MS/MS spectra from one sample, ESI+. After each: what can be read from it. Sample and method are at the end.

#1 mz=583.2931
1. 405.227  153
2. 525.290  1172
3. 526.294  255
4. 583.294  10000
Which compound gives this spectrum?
Tentative composition C34H39N4O5+. Elutes at 3.3 min.

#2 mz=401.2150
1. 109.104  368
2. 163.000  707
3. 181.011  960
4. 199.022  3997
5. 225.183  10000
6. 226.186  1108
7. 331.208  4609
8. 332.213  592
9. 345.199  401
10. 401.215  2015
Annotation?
Tentative composition C18H34NaO8+. (p = 0.66). Elutes at 4.2 min.
Peak formulas, by exact mass: m/z 199.022 C6H8NaO6+; m/z 225.183 C12H26NaO2+; m/z 401.215 C18H34NaO8+ (precursor)

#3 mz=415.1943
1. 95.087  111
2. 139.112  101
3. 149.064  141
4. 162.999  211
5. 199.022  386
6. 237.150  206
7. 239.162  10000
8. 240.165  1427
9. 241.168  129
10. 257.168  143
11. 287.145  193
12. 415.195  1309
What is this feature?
Tentative composition C18H32NaO9+. Another ion of the same compound would help confirm this. (p = 0.87). Elutes at 4.2 min.
Peak formulas, by exact mass: m/z 239.162 C12H24NaO3+; m/z 415.195 C18H32NaO9+ (precursor)

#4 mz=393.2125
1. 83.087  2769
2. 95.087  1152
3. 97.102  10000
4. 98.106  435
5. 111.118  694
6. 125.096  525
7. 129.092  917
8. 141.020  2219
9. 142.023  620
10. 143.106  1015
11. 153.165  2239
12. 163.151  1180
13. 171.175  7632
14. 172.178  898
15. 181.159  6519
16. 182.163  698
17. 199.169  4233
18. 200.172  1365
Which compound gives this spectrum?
Tentative composition C18H33O9+. (p = 0.89). Elutes at 4.2 min.
Peak formulas, by exact mass: m/z 83.087 C6H11+; m/z 97.102 C7H13+; m/z 111.118 C8H15+; m/z 125.096 C8H13O+; m/z 129.092 C7H13O2+; m/z 141.020 C6H5O4+; m/z 153.165 C11H21+; m/z 171.175 C11H23O+; m/z 181.159 C12H21O+; m/z 199.169 C12H23O2+

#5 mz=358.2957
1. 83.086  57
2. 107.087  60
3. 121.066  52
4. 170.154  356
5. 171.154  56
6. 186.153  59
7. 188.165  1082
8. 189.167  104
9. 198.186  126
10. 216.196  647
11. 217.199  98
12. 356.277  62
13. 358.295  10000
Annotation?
Tentative composition C20H40NO4+. (p = 0.63). Elutes at 4.0 min.
Peak formulas, by exact mass: m/z 83.086 C6H11+; m/z 107.087 C8H11+; m/z 121.066 C8H9O+; m/z 170.154 C10H20NO+; m/z 188.165 C10H22NO2+; m/z 198.186 C12H24NO+; m/z 216.196 C12H26NO2+; m/z 358.295 C20H40NO4+ (precursor)

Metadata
Sample origin: Homo sapiens
Instrument: maXis
Treatment: before probiotic supplement
Clinical group: pregnant
Material: urine
Method: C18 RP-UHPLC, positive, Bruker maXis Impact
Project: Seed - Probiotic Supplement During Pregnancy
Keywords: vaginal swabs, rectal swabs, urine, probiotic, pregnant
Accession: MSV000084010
